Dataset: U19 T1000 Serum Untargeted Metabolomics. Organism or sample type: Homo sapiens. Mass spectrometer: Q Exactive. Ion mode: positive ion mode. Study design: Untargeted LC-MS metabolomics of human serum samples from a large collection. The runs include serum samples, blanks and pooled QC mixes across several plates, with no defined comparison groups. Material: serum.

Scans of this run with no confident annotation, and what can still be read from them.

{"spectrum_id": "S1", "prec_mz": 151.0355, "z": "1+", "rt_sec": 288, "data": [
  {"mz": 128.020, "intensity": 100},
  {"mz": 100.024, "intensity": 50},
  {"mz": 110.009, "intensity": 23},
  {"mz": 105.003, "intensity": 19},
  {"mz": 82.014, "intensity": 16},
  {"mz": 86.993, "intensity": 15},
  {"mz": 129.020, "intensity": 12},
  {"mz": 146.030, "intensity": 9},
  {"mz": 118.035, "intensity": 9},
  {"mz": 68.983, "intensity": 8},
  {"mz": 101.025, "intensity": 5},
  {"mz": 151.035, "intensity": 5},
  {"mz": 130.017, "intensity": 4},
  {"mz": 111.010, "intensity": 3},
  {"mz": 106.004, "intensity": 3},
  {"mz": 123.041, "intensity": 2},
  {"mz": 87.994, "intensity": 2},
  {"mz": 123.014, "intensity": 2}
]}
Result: Likely magnesium adduct ion: MgC5H7N2O2+. Estimated probability 0.79.

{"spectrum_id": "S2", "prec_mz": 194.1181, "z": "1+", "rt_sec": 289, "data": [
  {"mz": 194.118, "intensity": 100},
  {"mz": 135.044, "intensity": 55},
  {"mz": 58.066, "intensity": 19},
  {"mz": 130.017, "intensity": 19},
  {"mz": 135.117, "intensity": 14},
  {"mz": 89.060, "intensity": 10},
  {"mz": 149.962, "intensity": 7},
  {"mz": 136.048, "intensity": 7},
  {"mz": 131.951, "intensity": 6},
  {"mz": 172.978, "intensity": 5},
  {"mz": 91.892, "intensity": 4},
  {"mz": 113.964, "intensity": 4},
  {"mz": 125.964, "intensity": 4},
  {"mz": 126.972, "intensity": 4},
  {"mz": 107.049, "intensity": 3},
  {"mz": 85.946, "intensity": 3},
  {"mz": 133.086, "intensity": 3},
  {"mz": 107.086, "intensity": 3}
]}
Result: Tentative composition C11H16NO2+. Estimated probability 0.62.
Peak formulas, by exact mass: 58.066 = C3H8N+ loss of C8H8O2; 107.049 = C7H7O+ loss of C4H9NO; 107.086 = C8H11+ loss of C3H5NO2; 135.044 = C8H7O2+ loss of C3H9N; 135.117 = C10H15+ loss of CHNO2; 194.118 = C11H16NO2+ (precursor)
Candidates, with the chance of each: (3-carboxyphenyl)methyl-trimethylazanium, C[N+](C)(C)Cc1cccc(C(=O)O)c1 as [M]+ (34%); (4-carboxyphenyl)methyl-trimethylazanium, C[N+](C)(C)Cc1ccc(C(=O)O)cc1 as [M]+ (12%); 1,3-Benzodioxolylbutanamine, CCC(N)Cc1ccc2c(c1)OCO2 as [M+H]+ (5%); other (49%)

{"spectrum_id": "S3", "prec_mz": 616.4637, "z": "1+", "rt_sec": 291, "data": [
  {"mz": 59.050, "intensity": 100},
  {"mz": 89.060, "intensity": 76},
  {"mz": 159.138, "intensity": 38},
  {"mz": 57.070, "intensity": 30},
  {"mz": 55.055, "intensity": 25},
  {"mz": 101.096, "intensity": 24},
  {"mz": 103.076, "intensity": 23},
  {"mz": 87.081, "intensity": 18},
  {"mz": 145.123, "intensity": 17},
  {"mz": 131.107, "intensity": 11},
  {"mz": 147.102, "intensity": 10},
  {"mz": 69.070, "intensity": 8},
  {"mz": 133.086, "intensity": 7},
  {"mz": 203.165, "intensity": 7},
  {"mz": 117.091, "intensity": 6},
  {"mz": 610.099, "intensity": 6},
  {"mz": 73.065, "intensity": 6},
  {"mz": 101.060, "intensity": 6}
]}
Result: [M+NH4]+ of C30H62O11; a weak lead is CCCCCCCCCCOCCOCCOCCOCCOCCOCCOCCOCCOCCOCCO or something close to it. Estimated probability 0.51.
Peak formulas, by exact mass: 55.055 = C4H7+; 57.070 = C4H9+; 59.050 = C3H7O+; 69.070 = C5H9+; 73.065 = C4H9O+; 87.081 = C5H11O+; 89.060 = C4H9O2+; 101.060 = C5H9O2+; 101.096 = C6H13O+; 103.076 = C5H11O2+; 117.091 = C6H13O2+; 131.107 = C7H15O2+; 133.086 = C6H13O3+; 145.123 = C8H17O2+; 147.102 = C7H15O3+; 159.138 = C9H19O2+; 203.165 = C11H23O3+

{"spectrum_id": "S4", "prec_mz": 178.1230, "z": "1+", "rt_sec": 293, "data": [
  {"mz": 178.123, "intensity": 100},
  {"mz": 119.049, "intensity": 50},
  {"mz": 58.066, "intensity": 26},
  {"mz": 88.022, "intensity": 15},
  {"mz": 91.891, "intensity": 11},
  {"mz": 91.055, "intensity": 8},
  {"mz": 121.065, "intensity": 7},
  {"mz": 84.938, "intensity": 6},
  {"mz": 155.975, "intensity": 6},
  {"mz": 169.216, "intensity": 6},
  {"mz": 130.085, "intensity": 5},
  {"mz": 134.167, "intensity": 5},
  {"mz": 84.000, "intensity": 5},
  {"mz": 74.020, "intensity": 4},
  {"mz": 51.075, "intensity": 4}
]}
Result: The ion is C11H16NO+. This scan alone may not settle the call. Estimated probability 0.98.
Peak formulas, by exact mass: 58.066 = C3H8N+ loss of C8H8O; 91.055 = C7H7+ loss of C4H9NO; 119.049 = C8H7O+ loss of C3H9N; 121.065 = C8H9O+ loss of C3H7N; 178.123 = C11H16NO+ (precursor)
Candidates for C11H16NO [M]+, with the chance of each: trimethyl(phenacyl)azanium, C[N+](C)(C)CC(=O)c1ccccc1 (20%); (3-formylphenyl)methyl-trimethylazanium, C[N+](C)(C)Cc1cccc(C=O)c1 (16%); (2-formylphenyl)methyl-trimethylazanium, C[N+](C)(C)Cc1ccccc1C=O (15%); (4-formylphenyl)methyl-trimethylazanium, C[N+](C)(C)Cc1ccc(C=O)cc1 (3%); other (46%)

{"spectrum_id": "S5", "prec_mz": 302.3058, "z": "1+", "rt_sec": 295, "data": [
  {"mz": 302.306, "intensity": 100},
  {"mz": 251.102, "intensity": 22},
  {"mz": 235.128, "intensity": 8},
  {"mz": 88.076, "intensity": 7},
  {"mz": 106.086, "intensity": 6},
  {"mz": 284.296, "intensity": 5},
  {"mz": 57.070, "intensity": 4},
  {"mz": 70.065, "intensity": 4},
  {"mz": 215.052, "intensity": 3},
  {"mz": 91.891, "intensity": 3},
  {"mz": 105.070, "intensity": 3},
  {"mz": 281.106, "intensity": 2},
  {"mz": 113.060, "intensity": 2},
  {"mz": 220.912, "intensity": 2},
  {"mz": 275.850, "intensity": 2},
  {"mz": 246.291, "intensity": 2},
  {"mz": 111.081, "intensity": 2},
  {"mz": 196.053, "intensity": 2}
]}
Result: The ion is C18H40NO2+.

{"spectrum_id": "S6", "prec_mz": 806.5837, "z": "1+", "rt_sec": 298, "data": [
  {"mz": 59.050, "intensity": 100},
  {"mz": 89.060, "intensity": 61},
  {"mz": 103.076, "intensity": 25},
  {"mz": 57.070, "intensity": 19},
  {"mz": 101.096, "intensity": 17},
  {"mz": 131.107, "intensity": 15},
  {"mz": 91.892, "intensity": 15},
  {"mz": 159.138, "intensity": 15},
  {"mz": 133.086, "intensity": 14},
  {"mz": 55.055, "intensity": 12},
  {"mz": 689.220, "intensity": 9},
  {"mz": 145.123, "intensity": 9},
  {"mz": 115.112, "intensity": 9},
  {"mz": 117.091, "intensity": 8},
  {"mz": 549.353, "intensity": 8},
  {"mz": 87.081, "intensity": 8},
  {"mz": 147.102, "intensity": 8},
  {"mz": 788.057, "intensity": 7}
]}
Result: Ion C39H84NO15+, likely [M+NH4]+ of C39H80O15; structure open. Estimated probability 0.76.
Peak formulas, by exact mass: 55.055 = C4H7+; 57.070 = C4H9+; 59.050 = C3H7O+; 87.081 = C5H11O+; 89.060 = C4H9O2+; 101.096 = C6H13O+; 103.076 = C5H11O2+; 115.112 = C7H15O+; 117.091 = C6H13O2+; 131.107 = C7H15O2+; 133.086 = C6H13O3+; 145.123 = C8H17O2+; 147.102 = C7H15O3+; 159.138 = C9H19O2+

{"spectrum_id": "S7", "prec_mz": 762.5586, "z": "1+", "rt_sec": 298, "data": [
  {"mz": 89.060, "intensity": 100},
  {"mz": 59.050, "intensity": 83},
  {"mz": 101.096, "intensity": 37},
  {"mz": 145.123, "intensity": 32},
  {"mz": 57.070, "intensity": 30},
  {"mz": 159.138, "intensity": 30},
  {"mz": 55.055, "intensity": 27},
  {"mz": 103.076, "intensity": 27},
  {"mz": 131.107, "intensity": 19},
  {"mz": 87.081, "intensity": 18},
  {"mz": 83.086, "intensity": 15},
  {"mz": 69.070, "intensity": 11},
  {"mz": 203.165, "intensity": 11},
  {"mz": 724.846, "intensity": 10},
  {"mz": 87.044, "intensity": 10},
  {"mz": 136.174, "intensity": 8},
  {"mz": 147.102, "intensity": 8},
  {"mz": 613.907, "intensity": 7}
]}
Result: Tentative composition C37H80NO14+. Class: Organooxygen compounds. Estimated probability 0.84.
Peak formulas, by exact mass: 55.055 = C4H7+; 57.070 = C4H9+; 59.050 = C3H7O+; 69.070 = C5H9+; 83.086 = C6H11+; 87.044 = C4H7O2+; 87.081 = C5H11O+; 89.060 = C4H9O2+; 101.096 = C6H13O+; 103.076 = C5H11O2+; 131.107 = C7H15O2+; 145.123 = C8H17O2+; 147.102 = C7H15O3+; 159.138 = C9H19O2+; 203.165 = C11H23O3+

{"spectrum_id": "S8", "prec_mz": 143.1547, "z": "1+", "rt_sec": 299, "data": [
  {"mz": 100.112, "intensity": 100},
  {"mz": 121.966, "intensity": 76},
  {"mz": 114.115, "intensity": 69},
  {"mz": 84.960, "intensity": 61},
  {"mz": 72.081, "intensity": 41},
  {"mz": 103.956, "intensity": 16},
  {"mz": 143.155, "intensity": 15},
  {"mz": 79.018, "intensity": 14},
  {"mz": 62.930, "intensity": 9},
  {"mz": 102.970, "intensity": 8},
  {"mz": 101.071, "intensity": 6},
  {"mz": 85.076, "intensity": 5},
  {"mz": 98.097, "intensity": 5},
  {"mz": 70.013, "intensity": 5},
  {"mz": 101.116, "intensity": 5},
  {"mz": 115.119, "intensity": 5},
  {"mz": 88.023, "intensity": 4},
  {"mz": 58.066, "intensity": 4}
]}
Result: Ion C8H19N2+, likely [M+H]+ of C8H18N2; structure open. Estimated probability 0.73.
Peak formulas, by exact mass: 72.081 = C4H10N+ loss of C4H9N; 85.076 = C4H9N2+ loss of C4H10; 98.097 = C6H12N+ loss of C2H7N; 100.112 = C6H14N+ loss of C2H5N; 143.155 = C8H19N2+ (precursor)

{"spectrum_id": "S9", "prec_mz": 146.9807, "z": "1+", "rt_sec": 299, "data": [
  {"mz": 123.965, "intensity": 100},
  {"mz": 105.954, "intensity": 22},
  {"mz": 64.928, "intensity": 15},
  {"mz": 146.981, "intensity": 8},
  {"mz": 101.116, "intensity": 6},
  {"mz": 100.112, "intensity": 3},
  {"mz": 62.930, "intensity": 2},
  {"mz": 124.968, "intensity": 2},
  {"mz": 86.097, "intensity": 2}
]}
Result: Reads as inorganic or metal-containing ion. Estimated probability 0.80.

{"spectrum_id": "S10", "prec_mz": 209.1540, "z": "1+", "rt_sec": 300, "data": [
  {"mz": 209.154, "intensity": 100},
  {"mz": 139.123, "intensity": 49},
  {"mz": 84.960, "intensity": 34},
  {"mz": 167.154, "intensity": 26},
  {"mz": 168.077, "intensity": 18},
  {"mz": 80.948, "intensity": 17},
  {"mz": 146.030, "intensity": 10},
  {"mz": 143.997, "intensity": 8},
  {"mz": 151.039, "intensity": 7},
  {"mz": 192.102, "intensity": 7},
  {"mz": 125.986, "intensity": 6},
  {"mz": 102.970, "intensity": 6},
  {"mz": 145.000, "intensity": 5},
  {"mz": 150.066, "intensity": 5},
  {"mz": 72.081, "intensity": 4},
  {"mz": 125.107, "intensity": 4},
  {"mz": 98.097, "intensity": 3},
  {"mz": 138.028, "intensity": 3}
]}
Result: Tentative composition C13H21O2+. The call may need more than this one scan. Much of the strong signal is not assigned to this ion.

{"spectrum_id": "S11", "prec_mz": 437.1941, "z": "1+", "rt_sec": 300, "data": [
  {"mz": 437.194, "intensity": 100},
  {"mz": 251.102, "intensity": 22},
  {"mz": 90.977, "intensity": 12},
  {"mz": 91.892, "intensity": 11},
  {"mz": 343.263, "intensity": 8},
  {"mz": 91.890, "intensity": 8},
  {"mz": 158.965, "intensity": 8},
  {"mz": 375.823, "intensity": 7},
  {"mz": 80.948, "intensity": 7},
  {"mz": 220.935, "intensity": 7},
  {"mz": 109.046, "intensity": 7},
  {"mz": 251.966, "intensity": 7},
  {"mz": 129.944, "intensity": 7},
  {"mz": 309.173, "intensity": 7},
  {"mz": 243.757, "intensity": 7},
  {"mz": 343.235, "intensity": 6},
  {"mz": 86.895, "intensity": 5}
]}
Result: Tentative composition C24H30NaO6+. This scan alone may not settle the call.

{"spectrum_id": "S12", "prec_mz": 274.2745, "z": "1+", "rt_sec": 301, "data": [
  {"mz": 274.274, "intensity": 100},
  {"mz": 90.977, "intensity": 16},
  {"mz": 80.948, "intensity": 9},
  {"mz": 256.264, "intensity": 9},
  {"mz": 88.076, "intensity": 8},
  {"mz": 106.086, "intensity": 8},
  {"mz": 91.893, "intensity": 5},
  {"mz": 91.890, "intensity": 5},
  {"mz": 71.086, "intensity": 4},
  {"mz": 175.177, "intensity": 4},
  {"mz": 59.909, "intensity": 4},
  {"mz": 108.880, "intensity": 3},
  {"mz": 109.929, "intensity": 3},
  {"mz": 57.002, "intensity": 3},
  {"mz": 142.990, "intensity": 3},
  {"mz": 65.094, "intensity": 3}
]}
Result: Tentative composition C16H36NO2+. This scan alone may not settle the call.

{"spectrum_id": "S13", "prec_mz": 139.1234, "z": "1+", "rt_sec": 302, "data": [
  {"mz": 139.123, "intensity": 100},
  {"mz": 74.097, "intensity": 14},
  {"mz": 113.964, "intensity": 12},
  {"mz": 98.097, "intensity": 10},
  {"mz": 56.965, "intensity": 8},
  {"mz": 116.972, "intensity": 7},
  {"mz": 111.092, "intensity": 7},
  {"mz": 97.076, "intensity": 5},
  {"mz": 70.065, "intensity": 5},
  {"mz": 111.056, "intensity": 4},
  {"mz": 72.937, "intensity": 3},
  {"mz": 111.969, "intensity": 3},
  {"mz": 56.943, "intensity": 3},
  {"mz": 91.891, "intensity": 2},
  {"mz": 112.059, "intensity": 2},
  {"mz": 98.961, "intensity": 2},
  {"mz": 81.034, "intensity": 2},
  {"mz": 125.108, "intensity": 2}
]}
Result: Tentative composition C8H15N2+. This scan alone may not settle the call.

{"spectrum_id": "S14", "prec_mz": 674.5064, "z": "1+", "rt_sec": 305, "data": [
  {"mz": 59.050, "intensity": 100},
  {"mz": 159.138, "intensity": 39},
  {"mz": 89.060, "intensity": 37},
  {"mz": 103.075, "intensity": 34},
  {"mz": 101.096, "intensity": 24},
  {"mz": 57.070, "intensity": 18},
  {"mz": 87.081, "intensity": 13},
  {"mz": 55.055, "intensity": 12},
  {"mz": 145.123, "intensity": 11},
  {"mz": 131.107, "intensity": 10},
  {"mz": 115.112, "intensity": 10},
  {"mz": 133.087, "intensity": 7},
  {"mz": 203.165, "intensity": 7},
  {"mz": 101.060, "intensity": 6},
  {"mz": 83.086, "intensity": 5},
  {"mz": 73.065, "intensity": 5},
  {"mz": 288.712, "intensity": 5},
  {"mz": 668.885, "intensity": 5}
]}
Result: Ion C33H72NO12+, likely [M+NH4]+ of C33H68O12; structure open. Estimated probability 0.90.
Peak formulas, by exact mass: 55.055 = C4H7+; 57.070 = C4H9+; 59.050 = C3H7O+; 73.065 = C4H9O+; 83.086 = C6H11+; 87.081 = C5H11O+; 89.060 = C4H9O2+; 101.060 = C5H9O2+; 101.096 = C6H13O+; 103.075 = C5H11O2+; 115.112 = C7H15O+; 131.107 = C7H15O2+; 133.087 = C6H13O3+; 145.123 = C8H17O2+; 159.138 = C9H19O2+; 203.165 = C11H23O3+

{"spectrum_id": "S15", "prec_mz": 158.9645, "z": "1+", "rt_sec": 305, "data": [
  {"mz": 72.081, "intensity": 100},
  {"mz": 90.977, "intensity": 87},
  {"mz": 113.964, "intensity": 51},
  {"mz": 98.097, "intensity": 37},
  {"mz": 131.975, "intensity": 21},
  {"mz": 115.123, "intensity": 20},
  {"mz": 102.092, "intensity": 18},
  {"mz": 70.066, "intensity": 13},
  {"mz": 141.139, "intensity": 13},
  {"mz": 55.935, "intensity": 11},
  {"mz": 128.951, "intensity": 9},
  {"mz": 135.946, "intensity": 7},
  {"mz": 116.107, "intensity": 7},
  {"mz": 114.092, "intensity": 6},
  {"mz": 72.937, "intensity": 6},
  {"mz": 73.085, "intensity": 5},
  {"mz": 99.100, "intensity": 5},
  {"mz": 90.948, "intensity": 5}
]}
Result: Reads as inorganic or metal-containing ion. This scan alone may not settle the call. Estimated probability 0.78.

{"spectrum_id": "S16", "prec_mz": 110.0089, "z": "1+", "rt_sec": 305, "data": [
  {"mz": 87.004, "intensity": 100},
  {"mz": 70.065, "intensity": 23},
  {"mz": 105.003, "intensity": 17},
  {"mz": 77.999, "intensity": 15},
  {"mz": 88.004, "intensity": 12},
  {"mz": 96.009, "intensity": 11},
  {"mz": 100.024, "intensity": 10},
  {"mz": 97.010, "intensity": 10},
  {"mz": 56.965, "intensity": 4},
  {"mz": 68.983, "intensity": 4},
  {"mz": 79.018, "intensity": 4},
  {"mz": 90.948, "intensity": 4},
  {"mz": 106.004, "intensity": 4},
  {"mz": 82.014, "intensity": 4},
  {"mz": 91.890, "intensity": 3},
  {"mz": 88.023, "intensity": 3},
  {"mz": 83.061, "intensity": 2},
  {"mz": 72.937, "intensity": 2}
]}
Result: Likely magnesium adduct ion: MgC3H4NO2+. Estimated probability 0.94.

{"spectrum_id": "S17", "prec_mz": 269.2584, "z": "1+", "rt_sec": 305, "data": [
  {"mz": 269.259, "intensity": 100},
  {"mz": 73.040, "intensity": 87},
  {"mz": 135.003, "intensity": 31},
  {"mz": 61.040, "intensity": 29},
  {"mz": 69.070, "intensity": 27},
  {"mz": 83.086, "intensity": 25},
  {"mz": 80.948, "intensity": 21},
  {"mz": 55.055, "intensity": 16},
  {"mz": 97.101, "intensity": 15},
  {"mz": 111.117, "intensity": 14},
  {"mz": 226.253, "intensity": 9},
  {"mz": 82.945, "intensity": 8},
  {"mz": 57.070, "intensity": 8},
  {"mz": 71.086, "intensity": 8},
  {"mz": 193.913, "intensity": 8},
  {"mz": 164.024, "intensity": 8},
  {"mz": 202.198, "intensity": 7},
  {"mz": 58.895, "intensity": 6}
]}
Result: Ion C16H33N2O+, likely [M+H]+ of C16H32N2O; structure open. Estimated probability 0.79.
Peak formulas, by exact mass: 55.055 = C4H7+; 57.070 = C4H9+; 69.070 = C5H9+; 71.086 = C5H11+ loss of C11H22N2O; 73.040 = C2H5N2O+ loss of C14H28; 83.086 = C6H11+ loss of C10H22N2O; 97.101 = C7H13+ loss of C9H20N2O; 111.117 = C8H15+ loss of C8H18N2O; 226.253 = C15H32N+ loss of HNCO; 269.259 = C16H33N2O+ (precursor)

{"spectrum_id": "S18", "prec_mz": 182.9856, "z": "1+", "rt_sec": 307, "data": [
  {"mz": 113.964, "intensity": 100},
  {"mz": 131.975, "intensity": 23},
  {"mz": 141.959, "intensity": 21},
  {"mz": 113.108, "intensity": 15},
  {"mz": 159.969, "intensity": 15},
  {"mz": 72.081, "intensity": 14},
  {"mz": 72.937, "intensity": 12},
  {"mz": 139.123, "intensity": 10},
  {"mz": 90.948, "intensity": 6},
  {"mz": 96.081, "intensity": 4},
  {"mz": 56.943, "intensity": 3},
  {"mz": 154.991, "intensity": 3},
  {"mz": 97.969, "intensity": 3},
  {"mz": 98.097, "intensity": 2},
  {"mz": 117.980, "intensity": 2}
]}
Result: Reads as inorganic or metal-containing ion. Estimated probability 0.80.

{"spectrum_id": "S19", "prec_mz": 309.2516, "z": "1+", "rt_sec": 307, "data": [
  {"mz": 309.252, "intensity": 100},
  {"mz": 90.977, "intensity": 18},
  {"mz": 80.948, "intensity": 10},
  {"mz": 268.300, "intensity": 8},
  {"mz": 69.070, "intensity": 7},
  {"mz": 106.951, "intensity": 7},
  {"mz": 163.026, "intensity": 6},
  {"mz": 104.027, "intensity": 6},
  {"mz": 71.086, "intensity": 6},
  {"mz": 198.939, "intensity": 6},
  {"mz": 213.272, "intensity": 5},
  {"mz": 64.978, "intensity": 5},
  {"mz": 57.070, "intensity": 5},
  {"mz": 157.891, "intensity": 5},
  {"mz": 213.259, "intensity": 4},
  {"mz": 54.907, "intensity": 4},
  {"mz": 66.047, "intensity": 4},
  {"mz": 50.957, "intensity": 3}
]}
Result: Tentative composition C16H34N2NaO2+. This ion alone may not settle the call.

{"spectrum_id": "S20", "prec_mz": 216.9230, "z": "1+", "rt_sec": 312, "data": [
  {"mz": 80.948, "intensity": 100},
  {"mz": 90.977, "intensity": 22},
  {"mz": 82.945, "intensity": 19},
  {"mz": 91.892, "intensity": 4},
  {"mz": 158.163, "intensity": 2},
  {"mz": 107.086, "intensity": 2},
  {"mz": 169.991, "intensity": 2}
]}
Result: Likely salt cluster ion: C2O2ClF3Na3+. Estimated probability 0.97.

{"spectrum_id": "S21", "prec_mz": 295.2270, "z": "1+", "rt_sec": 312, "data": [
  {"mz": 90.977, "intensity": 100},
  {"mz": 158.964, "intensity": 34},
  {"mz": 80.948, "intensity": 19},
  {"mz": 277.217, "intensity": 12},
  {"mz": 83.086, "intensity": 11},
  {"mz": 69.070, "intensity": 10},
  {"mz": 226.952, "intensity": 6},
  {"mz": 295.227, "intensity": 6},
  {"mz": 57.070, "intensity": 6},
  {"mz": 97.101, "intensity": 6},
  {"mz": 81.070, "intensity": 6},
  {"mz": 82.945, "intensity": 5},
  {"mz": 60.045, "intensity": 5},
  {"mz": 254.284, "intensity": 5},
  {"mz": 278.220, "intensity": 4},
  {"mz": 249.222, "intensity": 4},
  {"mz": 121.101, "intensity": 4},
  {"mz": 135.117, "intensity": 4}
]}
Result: Ion C18H31O3+, likely [M+H]+ of C18H30O3; structure open. Much of the strong signal is not assigned to this ion.

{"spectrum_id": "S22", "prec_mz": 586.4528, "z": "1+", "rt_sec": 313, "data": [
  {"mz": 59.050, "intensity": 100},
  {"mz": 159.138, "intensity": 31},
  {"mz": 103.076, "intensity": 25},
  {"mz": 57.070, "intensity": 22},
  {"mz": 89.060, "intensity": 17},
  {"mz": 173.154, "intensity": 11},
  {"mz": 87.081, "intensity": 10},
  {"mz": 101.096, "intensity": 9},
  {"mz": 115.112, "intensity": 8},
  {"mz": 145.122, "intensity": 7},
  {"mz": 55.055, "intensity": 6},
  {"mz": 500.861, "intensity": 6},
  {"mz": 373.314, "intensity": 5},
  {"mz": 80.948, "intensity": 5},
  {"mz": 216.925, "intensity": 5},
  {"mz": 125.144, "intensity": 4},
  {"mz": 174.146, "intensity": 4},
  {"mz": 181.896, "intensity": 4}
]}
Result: Ion C29H64NO10+, likely [M+NH4]+ of C29H60O10; structure open. Class: Organooxygen compounds. Estimated probability 0.88.
Peak formulas, by exact mass: 55.055 = C4H7+; 57.070 = C4H9+; 59.050 = C3H7O+; 87.081 = C5H11O+; 89.060 = C4H9O2+; 101.096 = C6H13O+; 103.076 = C5H11O2+; 115.112 = C7H15O+; 145.122 = C8H17O2+; 159.138 = C9H19O2+; 173.154 = C10H21O2+

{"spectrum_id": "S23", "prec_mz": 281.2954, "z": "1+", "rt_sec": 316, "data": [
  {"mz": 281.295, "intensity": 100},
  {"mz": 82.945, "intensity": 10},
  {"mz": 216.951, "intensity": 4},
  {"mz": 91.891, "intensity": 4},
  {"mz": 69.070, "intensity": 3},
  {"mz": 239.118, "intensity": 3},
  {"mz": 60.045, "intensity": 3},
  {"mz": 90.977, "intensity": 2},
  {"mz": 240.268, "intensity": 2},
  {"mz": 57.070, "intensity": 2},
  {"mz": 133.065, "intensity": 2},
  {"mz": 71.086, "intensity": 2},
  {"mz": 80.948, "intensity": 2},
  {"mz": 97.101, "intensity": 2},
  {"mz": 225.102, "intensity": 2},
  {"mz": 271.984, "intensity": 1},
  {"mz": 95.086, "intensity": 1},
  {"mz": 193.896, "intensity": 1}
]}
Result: By mass alone: 97.101 C7H13+, 95.086 C7H11+, 71.086 C5H11+, 69.070 C5H9+, 60.045 C2H6NO+, 57.070 C4H9+.

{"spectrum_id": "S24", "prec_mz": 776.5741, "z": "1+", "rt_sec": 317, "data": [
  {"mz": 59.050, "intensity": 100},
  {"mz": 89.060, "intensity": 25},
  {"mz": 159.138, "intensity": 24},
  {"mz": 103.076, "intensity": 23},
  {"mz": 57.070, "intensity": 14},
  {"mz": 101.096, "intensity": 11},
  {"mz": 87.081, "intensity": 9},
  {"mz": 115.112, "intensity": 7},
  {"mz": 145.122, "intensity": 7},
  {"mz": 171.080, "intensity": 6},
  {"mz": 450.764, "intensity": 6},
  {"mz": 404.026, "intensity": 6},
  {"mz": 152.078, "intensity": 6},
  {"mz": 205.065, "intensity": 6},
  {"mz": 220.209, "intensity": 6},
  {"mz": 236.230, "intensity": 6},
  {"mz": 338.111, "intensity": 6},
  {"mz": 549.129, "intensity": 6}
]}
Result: Ion C38H82NO14+, likely [M+NH4]+ of C38H78O14; structure open. This scan alone may not settle the call. Estimated probability 0.74.
Peak formulas, by exact mass: 57.070 = C4H9+; 59.050 = C3H7O+; 87.081 = C5H11O+; 89.060 = C4H9O2+; 101.096 = C6H13O+; 103.076 = C5H11O2+; 115.112 = C7H15O+; 145.122 = C8H17O2+; 159.138 = C9H19O2+; 171.080 = C12H11O+; 205.065 = C15H9O+

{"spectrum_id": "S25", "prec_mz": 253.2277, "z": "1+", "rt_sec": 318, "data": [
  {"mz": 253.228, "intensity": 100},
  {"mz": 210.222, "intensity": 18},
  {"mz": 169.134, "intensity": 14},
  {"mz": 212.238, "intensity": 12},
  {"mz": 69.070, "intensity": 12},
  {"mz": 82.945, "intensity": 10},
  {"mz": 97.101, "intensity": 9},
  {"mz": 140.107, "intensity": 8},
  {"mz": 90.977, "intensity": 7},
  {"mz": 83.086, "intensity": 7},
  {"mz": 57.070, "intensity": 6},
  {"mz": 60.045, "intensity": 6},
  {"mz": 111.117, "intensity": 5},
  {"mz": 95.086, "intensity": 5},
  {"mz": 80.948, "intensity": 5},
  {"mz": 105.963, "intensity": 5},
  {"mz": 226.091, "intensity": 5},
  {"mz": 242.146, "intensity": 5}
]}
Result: Ion C15H29N2O+, likely [M+H]+ of C15H28N2O; structure open. This scan alone may not settle the call. Estimated probability 0.74.
Peak formulas, by exact mass: 57.070 = C4H9+ loss of C11H20N2O; 60.045 = C2H6NO+ loss of C13H23N; 69.070 = C5H9+ loss of C10H20N2O; 83.086 = C6H11+ loss of C9H18N2O; 95.086 = C7H11+ loss of C8H18N2O; 97.101 = C7H13+ loss of C8H16N2O; 111.117 = C8H15+ loss of C7H14N2O; 140.107 = C8H14NO+ loss of C7H15N; 169.134 = C9H17N2O+ loss of C6H12; 210.222 = C14H28N+ loss of HNCO; 253.228 = C15H29N2O+ (precursor)
Candidates for C15H28N2O [M+H]+, with the chance of each: bis(4-ethylpiperidin-1-yl)methanone, CCC1CCN(C(=O)N2CCC(CC)CC2)CC1 (14%); bis(3-ethylpiperidin-1-yl)methanone, CCC1CCCN(C(=O)N2CCCC(CC)C2)C1 (13%); CC(C)C=C1CCCCC1N(C)C(=O)NC(C)C (3%); other (70%)
